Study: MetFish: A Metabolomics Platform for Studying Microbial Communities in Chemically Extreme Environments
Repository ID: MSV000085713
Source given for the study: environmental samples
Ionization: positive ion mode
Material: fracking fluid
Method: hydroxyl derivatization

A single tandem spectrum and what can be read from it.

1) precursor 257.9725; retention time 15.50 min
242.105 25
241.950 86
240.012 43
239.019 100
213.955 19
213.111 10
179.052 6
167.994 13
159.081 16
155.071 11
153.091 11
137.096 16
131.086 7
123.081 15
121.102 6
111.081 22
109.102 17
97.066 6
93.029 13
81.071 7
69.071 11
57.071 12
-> Low-mass fragments fit 57.071 C4H9+. Formula: undetermined. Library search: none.
